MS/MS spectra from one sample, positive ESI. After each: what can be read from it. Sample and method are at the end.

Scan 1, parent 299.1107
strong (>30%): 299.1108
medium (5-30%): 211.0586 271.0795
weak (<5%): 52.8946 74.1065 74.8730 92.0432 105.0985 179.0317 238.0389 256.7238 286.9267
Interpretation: Tentatively Triethyl citrate, CCOC(=O)CC(O)(CC(=O)OCC)C(=O)OCC (C12H20O7, [M+Na]+). Class: Carboxylic acids and derivatives. tR 131 s.
Ranked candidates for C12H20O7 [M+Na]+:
- Triethyl citrate, CCOC(=O)CC(O)(CC(=O)OCC)C(=O)OCC (0.69)
- other (0.31)
Peak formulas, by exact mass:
- 299.1108 C12H20NaO7+ (precursor)
- 271.0795 C10H16NaO7+ loss of C2H4
- 211.0586 C8H12NaO5+ loss of C4H8O2
- 179.0317 C7H8NaO4+

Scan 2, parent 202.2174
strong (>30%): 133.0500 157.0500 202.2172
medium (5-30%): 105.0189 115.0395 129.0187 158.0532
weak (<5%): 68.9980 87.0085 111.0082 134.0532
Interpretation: Ion formula probably C12H28NO+. This spectrum alone may not be enough to confirm it. Some main peaks are unassigned, so the spectrum may be mixed. tR 429 s.

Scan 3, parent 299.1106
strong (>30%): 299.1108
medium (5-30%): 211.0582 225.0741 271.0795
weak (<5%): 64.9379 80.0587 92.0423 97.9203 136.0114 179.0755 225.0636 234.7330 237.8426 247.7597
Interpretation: Tentatively Triethyl citrate, CCOC(=O)CC(O)(CC(=O)OCC)C(=O)OCC (C12H20O7, [M+Na]+). Class: Carboxylic acids and derivatives. This scan alone may not settle the call. tR 24 s.
Ranked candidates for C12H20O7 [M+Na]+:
- Triethyl citrate, CCOC(=O)CC(O)(CC(=O)OCC)C(=O)OCC (0.66)
- other (0.34)
Peak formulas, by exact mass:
- 299.1108 C12H20NaO7+ (precursor)
- 271.0795 C10H16NaO7+ loss of C2H4
- 225.0741 C9H14NaO5+ loss of C3H6O2
- 211.0582 C8H12NaO5+ loss of C4H8O2

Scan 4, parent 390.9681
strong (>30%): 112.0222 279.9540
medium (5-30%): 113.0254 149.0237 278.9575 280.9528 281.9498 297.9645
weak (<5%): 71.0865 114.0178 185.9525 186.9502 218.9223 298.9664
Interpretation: Likely inorganic or metal-containing ion. tR 186 s.

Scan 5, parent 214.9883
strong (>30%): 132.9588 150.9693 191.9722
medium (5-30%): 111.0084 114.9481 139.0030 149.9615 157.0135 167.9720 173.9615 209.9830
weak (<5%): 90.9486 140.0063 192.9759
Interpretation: Likely inorganic or metal-containing ion. tR 95 s.

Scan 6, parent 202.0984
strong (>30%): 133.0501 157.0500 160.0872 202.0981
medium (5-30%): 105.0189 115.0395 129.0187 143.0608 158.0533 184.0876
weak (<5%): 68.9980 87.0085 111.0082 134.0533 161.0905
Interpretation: Precursor loses H2O to 184.0876, C2H2O to 160.0872. Low-mass fragments fit 160.0872 C9H10N3+, 143.0608 C9H7N2+. No confident formula. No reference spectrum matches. tR 389 s.

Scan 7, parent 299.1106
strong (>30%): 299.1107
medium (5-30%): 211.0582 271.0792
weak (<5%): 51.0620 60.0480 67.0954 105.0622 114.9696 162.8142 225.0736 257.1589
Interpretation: Likely Triethyl citrate, CCOC(=O)CC(O)(CC(=O)OCC)C(=O)OCC (C12H20O7, [M+Na]+). Class: Carboxylic acids and derivatives. tR 315 s.
Ranked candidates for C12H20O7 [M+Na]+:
- Triethyl citrate, CCOC(=O)CC(O)(CC(=O)OCC)C(=O)OCC (0.90)
- other (0.10)
Peak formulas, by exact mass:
- 299.1107 C12H20NaO7+ (precursor)
- 271.0792 C10H16NaO7+ loss of C2H4
- 225.0736 C9H14NaO5+ loss of C3H6O2
- 211.0582 C8H12NaO5+ loss of C4H8O2

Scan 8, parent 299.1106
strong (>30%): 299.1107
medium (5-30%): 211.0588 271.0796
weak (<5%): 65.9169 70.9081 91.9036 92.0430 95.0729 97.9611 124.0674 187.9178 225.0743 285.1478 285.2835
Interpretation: Triethyl citrate, CCOC(=O)CC(O)(CC(=O)OCC)C(=O)OCC or a close isomer (C12H20O7, [M+Na]+). Class: Carboxylic acids and derivatives. This scan alone may not settle the call. tR 403 s.
Ranked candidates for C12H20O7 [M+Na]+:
- Triethyl citrate, CCOC(=O)CC(O)(CC(=O)OCC)C(=O)OCC (0.39)
- other (0.61)
Peak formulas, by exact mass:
- 299.1107 C12H20NaO7+ (precursor)
- 271.0796 C10H16NaO7+ loss of C2H4
- 225.0743 C9H14NaO5+ loss of C3H6O2
- 211.0588 C8H12NaO5+ loss of C4H8O2

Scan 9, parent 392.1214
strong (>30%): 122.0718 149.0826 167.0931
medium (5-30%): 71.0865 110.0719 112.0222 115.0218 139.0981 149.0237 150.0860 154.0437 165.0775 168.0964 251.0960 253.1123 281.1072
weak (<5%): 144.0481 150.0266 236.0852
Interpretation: Low-mass fragments fit 167.0931 C7H11N4O+, 149.0826 C7H9N4+, 139.0981 C6H11N4+, 122.0718 C6H8N3+, 110.0719 C5H8N3+. Often a marker: 110.0719 (histidine immonium); isomers are possible. Formula candidates: C16H18N5O7+ (score 0.16, explains 58%). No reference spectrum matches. tR 416 s.

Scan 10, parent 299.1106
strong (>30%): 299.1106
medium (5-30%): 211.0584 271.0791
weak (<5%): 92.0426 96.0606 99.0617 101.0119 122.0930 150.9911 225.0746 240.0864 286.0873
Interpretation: Likely Triethyl citrate, CCOC(=O)CC(O)(CC(=O)OCC)C(=O)OCC (C12H20O7, [M+Na]+). Class: Carboxylic acids and derivatives. This scan alone may not settle the call. tR 283 s.
Ranked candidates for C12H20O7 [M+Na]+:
- Triethyl citrate, CCOC(=O)CC(O)(CC(=O)OCC)C(=O)OCC (0.89)
- other (0.11)
Peak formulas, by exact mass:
- 299.1106 C12H20NaO7+ (precursor)
- 271.0791 C10H16NaO7+ loss of C2H4
- 225.0746 C9H14NaO5+ loss of C3H6O2
- 211.0584 C8H12NaO5+ loss of C4H8O2

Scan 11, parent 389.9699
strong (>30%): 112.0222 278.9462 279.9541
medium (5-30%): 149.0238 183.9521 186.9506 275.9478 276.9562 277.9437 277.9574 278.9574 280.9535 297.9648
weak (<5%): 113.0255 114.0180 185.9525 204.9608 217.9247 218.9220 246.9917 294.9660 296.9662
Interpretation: Likely inorganic or metal-containing ion. tR 191 s.

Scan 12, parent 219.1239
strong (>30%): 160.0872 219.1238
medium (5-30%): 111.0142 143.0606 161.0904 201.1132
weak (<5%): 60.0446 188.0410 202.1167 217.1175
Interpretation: Precursor loses H2O to 201.1132. Low-mass fragments fit 160.0872 C9H10N3+, 143.0606 C9H7N2+. No confident formula. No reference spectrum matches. tR 413 s.

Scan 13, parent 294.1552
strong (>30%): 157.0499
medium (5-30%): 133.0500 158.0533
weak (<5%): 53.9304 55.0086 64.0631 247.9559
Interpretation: Likely Triethyl citrate, CCOC(=O)CC(O)(CC(=O)OCC)C(=O)OCC (C12H20O7, [M+NH4]+). Class: Carboxylic acids and derivatives. tR 111 s.
Ranked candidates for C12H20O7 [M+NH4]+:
- Triethyl citrate, CCOC(=O)CC(O)(CC(=O)OCC)C(=O)OCC (0.87)
- other (0.13)
Peak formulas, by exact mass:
- 133.0500 C5H9O4+

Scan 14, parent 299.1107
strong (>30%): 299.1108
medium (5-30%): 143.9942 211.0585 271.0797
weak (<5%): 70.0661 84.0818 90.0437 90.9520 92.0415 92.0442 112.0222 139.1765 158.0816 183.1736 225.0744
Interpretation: [M+Na]+ of C12H20O7; probably Triethyl citrate, CCOC(=O)CC(O)(CC(=O)OCC)C(=O)OCC or a near isomer. Class: Carboxylic acids and derivatives. This scan alone may not settle the call. tR 447 s.
Ranked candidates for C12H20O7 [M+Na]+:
- Triethyl citrate, CCOC(=O)CC(O)(CC(=O)OCC)C(=O)OCC (0.38)
- other (0.62)
Peak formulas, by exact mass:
- 299.1108 C12H20NaO7+ (precursor)
- 271.0797 C10H16NaO7+ loss of C2H4
- 225.0744 C9H14NaO5+ loss of C3H6O2
- 211.0585 C8H12NaO5+ loss of C4H8O2

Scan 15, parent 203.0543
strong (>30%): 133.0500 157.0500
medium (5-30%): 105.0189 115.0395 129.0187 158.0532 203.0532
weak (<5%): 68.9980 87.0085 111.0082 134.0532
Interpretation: Low-mass fragments fit 133.0500 C5H9O4+, 129.0187 C5H5O4+, 115.0395 C5H7O3+, 105.0189 C3H5O4+. No confident formula. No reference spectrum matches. tR 77 s.

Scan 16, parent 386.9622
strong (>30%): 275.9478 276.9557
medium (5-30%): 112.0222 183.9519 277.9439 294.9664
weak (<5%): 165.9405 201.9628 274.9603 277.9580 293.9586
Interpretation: Likely inorganic or metal-containing ion. tR 201 s.

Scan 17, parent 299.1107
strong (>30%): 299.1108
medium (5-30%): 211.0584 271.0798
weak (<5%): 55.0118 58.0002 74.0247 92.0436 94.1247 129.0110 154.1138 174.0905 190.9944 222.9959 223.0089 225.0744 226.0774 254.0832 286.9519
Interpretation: Likely Triethyl citrate, CCOC(=O)CC(O)(CC(=O)OCC)C(=O)OCC (C12H20O7, [M+Na]+). Class: Carboxylic acids and derivatives. This scan alone may not settle the call. tR 369 s.
Ranked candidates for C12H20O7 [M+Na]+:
- Triethyl citrate, CCOC(=O)CC(O)(CC(=O)OCC)C(=O)OCC (0.78)
- other (0.22)
Peak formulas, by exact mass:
- 299.1108 C12H20NaO7+ (precursor)
- 271.0798 C10H16NaO7+ loss of C2H4
- 225.0744 C9H14NaO5+ loss of C3H6O2
- 211.0584 C8H12NaO5+ loss of C4H8O2

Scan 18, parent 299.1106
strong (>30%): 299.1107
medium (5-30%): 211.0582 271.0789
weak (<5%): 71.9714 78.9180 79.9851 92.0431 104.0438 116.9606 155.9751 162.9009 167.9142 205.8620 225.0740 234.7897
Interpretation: Likely Triethyl citrate, CCOC(=O)CC(O)(CC(=O)OCC)C(=O)OCC (C12H20O7, [M+Na]+). Class: Carboxylic acids and derivatives. This scan alone may not settle the call. tR 46 s.
Ranked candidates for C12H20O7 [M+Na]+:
- Triethyl citrate, CCOC(=O)CC(O)(CC(=O)OCC)C(=O)OCC (0.78)
- other (0.22)
Peak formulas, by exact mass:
- 299.1107 C12H20NaO7+ (precursor)
- 271.0789 C10H16NaO7+ loss of C2H4
- 225.0740 C9H14NaO5+ loss of C3H6O2
- 211.0582 C8H12NaO5+ loss of C4H8O2

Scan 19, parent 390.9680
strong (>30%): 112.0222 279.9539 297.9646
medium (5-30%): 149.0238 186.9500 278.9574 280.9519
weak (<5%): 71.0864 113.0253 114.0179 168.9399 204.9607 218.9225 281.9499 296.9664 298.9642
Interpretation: Likely inorganic or metal-containing ion. tR 206 s.

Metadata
Organism or sample type: Homo sapiens
Acquired on: Q Exactive
This injection: material: cultured cells
Dataset: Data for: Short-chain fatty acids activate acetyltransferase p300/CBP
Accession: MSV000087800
